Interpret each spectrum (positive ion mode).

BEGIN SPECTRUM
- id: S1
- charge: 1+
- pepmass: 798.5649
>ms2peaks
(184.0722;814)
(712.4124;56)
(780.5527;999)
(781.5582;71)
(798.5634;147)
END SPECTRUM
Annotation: C44H81NO9P+; most likely C44H80NO9P as [M+H]+. No structure assigned. Class: Glycerophospholipids. It comes off at 298 s.
Assigned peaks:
  184.0722 C5H15NO4P+
  780.5527 C44H79NO8P+ (loss of H2O)
  798.5634 C44H81NO9P+ precursor

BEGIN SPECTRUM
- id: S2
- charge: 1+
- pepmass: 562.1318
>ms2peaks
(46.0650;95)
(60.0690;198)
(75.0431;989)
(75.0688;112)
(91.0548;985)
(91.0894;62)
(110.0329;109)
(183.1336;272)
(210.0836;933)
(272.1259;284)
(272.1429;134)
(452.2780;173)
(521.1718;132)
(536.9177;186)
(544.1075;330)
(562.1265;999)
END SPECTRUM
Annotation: Low-mass fragments fit 91.0548 C7H7+, 75.0431 C3H7O2+, 46.0650 C2H8N+. It comes off at 315 s.

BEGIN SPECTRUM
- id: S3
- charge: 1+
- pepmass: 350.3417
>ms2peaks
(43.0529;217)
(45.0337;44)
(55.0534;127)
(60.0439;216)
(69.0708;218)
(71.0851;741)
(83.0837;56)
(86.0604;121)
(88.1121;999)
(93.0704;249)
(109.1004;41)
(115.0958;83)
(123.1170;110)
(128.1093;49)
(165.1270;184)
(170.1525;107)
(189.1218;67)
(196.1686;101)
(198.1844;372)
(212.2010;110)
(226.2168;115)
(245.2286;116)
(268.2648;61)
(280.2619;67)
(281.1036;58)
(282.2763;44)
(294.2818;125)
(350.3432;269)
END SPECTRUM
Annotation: [M+H]+ of C23H43NO; a weak lead is amylamine-C18:2, CCCCCC=CCC=CCCCCCCCC(=O)NCCCCC or something close to it. It comes off at 330 s.
Assigned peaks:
  45.0337 C2H5O+
  55.0534 C4H7+
  60.0439 C2H6NO+
  71.0851 C5H11+
  86.0604 C4H8NO+
  88.1121 C5H14N+
  93.0704 C7H9+
  109.1004 C8H13+
  123.1170 C9H15+
  165.1270 C11H17O+
  196.1686 C12H22NO+
  198.1844 C12H24NO+
  212.2010 C13H26NO+
  226.2168 C14H28NO+
  280.2619 C18H34NO+ (loss of C5H10)
  350.3432 C23H44NO+ precursor

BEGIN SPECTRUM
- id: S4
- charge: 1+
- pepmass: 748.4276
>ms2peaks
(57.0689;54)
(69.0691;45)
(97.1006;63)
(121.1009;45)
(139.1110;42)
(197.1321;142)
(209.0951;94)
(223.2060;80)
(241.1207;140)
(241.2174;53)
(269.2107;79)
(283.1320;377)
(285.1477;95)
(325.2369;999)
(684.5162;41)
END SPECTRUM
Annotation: Low-mass fragments fit 97.1006 C7H13+, 57.0689 C4H9+. Ranked ion formulas (unconfirmed): C40H62NO12+ (87% of fragment height). It comes off at 338 s.

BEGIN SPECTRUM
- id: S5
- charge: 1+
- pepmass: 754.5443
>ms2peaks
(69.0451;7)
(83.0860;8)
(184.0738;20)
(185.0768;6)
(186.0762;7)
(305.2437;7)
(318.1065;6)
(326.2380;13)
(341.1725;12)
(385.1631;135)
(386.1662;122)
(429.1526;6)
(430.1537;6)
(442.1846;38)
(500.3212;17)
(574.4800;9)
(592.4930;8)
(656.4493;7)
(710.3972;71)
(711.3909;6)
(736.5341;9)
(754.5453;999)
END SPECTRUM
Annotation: Ion formula C40H77NNaO10+; adduct and structure open. This ion alone may not settle the call. It comes off at 340 s.

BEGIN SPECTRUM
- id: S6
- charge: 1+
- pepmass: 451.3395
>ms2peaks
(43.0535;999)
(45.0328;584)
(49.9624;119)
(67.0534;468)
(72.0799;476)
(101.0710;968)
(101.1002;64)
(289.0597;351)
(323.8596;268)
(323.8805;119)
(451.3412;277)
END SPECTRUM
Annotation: Low-mass fragments fit 101.0710 C4H9N2O+, 72.0799 C4H10N+, 67.0534 C5H7+, 45.0328 C2H5O+, 43.0535 C3H7+. It comes off at 343 s.

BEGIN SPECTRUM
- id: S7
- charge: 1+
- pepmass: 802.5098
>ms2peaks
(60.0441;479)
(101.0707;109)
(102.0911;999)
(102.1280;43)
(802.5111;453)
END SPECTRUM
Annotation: Low-mass fragments fit 101.0707 C4H9N2O+, 60.0441 C2H6NO+. It comes off at 385 s.

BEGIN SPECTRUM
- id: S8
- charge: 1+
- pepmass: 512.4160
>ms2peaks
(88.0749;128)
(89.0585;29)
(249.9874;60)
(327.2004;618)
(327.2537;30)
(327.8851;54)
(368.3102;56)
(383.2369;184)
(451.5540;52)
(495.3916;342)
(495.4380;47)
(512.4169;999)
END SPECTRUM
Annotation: Ion formula probably C26H58NO8+. This spectrum alone may not be enough to confirm it. It comes off at 486 s.
Assigned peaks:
  89.0585 C4H9O2+
  327.2004 C14H31O8+
  512.4169 C26H58NO8+ precursor

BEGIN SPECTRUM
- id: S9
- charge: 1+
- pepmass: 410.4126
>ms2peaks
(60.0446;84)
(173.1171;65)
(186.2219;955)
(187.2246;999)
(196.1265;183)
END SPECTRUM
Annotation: Low-mass fragments fit 173.1171 C9H17O3+, 60.0446 C2H6NO+. It comes off at 535 s.

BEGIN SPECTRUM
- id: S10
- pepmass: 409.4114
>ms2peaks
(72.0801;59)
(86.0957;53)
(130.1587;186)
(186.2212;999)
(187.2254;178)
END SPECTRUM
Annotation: Low-mass fragments fit 130.1587 C8H20N+, 86.0957 C5H12N+, 72.0801 C4H10N+. It comes off at 546 s.

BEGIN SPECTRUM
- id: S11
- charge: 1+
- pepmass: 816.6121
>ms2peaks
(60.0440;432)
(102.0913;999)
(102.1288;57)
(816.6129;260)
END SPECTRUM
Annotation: Low-mass fragments fit 102.0913 C5H12NO+, 60.0440 C2H6NO+. It comes off at 584 s.

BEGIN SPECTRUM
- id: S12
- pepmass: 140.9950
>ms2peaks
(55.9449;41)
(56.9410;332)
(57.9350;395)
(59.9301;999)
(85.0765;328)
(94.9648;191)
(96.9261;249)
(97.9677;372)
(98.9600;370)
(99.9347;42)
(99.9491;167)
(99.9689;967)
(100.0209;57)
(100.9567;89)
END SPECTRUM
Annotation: Reads as inorganic or metal-containing ion. It comes off at 596 s.

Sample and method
Organism or sample type: Thapsia garganica
Preparation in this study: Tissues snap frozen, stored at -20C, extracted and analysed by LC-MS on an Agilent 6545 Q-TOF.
Dataset: Thapsia Chemical Defense
Keywords: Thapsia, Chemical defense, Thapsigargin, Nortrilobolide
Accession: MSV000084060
